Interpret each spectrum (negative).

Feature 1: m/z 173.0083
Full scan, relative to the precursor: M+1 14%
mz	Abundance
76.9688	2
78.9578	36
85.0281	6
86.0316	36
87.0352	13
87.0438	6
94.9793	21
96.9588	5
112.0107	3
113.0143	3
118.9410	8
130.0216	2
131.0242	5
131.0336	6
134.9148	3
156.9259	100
The ion is C6H5O6-. Some main peaks are unassigned, so the spectrum may be mixed. RT = 10.7 min Collision energy 35.

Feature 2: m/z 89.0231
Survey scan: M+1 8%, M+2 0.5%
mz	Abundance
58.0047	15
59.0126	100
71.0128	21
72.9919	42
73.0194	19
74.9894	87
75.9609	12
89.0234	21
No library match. No formula scored well. Neutral losses: H2O to 71.0128, CH2O to 59.0126. RT = 4.9 min Collision energy 35.

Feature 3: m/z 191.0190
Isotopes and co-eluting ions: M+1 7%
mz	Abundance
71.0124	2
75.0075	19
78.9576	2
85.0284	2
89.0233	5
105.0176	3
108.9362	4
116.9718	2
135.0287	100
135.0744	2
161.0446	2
The ion is C6H7O7-. A better scan would help confirm this. RT = 6.7 min Collision energy 35.

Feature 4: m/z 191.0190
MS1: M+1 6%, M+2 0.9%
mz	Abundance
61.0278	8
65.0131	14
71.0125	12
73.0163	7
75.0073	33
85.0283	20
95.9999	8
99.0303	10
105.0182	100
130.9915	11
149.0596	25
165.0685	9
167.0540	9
The ion is C6H7O7-. A better scan would help confirm this. RT = 5.8 min Collision energy 35.

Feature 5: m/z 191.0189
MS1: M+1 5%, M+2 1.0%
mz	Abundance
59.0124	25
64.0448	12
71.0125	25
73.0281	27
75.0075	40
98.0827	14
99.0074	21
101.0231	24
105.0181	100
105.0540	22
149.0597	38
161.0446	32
Ion formula probably C6H7O7-. A better scan would help confirm this. RT = 6.3 min Collision energy 35.

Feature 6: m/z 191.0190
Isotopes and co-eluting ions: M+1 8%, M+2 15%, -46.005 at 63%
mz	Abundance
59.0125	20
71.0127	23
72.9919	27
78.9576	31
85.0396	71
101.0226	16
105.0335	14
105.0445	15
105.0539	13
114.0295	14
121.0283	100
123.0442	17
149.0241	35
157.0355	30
The ion is C6H7O7-. A better scan would help confirm this. Some main peaks are unassigned, so the spectrum may be mixed. RT = 7.2 min Collision energy 35.

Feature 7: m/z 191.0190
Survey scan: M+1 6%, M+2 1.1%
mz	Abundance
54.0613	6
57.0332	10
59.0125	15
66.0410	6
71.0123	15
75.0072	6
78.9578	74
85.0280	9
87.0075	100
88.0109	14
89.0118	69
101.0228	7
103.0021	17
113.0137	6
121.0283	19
Ion C6H7O7-, likely [M-H]- of C6H8O7; structure open. Some main peaks are unassigned, so the spectrum may be mixed. RT = 8.6 min Collision energy 35.

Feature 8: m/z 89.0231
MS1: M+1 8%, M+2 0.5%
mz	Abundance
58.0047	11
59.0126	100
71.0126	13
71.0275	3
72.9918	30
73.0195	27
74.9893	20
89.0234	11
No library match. No formula scored well. Neutral losses: H2O to 71.0126, CH2O to 59.0126. RT = 4.4 min Collision energy 35.

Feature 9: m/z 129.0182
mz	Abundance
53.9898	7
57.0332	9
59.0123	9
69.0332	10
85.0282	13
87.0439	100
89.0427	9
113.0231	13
Ion formula probably C5H5O4-. Some main peaks are unassigned, so the spectrum may be mixed. The spectrum may be mixed. RT = 7.1 min Collision energy 35.

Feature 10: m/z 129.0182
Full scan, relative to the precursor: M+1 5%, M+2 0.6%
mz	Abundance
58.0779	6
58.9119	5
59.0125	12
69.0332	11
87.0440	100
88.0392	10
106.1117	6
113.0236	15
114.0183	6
Ion formula probably C5H5O4-. Some main peaks are unassigned, so the spectrum may be mixed. RT = 8.7 min Collision energy 35.

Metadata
Organism: Mus musculus
Mass spectrometer: Thermo Q Exactive Orbitrap
Sample: time: embryonic day 10; treatment: 13C-glucose infusion of dam for 3 hours; genotype: Akita diabetic dam; material: fetal heart; health: diabetic pregnancy (hyperglycemic)
Project: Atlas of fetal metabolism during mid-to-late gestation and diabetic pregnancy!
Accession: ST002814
